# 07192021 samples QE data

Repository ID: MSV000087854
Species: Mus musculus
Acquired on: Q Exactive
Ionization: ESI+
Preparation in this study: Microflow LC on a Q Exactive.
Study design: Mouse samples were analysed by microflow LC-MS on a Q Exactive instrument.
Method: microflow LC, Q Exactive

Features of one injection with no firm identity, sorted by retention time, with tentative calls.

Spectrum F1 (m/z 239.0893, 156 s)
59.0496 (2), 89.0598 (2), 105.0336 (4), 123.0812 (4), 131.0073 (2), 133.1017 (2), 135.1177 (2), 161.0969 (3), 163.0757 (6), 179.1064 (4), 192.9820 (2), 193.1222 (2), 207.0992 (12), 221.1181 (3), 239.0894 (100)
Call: The ion is C10H16NaO5+. Another ion of the same compound would help confirm this.

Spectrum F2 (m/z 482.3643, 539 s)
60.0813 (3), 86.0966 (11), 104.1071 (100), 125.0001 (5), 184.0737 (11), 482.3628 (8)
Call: Ranked ion formulas (unconfirmed): C31H48NO3+ 0.52. The first would be C31H47NO3 as [M+H]+. Assuming C31H48NO3+: assigned ions: 104.1071 C5H14NO+, 86.0966 C5H12N+.

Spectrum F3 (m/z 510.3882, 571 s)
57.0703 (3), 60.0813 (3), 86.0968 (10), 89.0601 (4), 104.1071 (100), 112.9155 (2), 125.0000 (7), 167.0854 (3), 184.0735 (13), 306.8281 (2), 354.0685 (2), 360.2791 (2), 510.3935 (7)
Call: Not annotated.

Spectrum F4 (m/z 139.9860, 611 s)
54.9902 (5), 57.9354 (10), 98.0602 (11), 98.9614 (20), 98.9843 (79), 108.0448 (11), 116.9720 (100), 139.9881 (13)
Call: Unknown.

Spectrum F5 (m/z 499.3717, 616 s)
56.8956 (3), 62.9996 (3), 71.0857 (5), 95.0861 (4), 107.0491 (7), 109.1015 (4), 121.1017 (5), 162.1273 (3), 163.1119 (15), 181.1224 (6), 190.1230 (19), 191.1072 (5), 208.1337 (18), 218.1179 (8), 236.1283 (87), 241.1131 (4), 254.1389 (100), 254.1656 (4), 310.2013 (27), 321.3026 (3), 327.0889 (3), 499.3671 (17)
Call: Unassigned.
